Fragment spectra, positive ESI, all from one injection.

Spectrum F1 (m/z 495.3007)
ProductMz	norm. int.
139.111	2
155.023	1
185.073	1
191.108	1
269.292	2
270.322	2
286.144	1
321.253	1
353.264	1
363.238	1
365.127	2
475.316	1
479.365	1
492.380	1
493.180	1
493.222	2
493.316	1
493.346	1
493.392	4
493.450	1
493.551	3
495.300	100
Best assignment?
Ion formula C29H45NaO3P+; adduct and structure open. This ion alone may not settle the call. Retention time: 499 s.

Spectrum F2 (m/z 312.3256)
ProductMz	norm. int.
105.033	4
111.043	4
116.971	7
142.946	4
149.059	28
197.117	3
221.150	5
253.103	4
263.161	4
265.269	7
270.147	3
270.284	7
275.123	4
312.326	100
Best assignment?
Ion formula probably C20H42NO+. This scan alone may not settle the call. Retention time: 492 s.

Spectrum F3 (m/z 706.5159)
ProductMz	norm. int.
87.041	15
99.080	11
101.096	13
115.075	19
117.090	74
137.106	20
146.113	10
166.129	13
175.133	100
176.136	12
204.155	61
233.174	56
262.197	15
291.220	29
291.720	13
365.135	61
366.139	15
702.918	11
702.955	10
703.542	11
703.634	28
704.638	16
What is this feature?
Low-mass fragments fit 101.096 C6H13O+, 99.080 C6H11O+. Retention time: 493 s.

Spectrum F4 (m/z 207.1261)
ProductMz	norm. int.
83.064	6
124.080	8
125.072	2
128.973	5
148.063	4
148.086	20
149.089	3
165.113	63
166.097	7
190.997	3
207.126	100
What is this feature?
Unknown. Retention time: 494 s.

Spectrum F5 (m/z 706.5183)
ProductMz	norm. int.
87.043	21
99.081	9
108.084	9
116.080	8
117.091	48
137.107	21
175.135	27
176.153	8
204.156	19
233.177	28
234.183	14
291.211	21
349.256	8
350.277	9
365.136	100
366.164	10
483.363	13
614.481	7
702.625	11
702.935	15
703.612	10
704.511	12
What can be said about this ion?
Low-mass fragments fit 137.107 C8H13N2+, 99.081 C6H11O+, 87.043 C4H7O2+. Retention time: 495 s.

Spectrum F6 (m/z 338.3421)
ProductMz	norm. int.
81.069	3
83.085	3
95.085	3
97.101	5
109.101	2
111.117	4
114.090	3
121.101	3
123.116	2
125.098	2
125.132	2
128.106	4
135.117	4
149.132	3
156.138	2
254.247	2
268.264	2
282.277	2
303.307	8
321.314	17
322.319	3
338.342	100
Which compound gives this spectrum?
Tentatively the lipid FA 22:1 amide (C22H43NO, [M+H]+). Retention time: 499 s.
Fragment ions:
- 81.069 C6H9+
- 83.085 C6H11+
- 95.085 C7H11+
- 97.101 C7H13+
- 109.101 C8H13+
- 111.117 C8H15+
- 121.101 C9H13+
- 125.132 C9H17+
- 128.106 C7H14NO+
- 135.117 C10H15+
- 149.132 C11H17+
- 156.138 C9H18NO+
- 254.247 C16H32NO+ (loss of C6H12)
- 268.264 C17H34NO+ (loss of C5H10)
- 321.314 C22H41O+ (loss of NH3)
- 338.342 C22H44NO+ precursor

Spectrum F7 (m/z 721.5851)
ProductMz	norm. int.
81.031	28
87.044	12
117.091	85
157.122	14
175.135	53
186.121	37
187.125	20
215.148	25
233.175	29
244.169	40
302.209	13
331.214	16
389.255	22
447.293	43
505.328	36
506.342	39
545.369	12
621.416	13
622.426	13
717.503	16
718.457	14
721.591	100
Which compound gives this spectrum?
Low-mass fragments fit 157.122 C9H17O2+, 117.091 C6H13O2+, 87.044 C4H7O2+. Retention time: 493 s.

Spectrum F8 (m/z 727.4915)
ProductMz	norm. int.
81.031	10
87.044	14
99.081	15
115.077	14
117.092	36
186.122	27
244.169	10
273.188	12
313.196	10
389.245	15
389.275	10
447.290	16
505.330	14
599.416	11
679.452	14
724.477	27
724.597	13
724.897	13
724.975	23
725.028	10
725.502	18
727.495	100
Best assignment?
Low-mass fragments fit 117.092 C6H13O2+, 99.081 C6H11O+, 87.044 C4H7O2+. Retention time: 495 s.

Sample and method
Source: Homo sapiens
Mass spectrometer: maXis
Preparation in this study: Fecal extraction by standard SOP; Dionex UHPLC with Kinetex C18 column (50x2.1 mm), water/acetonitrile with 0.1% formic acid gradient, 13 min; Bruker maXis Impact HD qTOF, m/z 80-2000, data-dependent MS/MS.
Material: feces
Study: Danone fermentation study
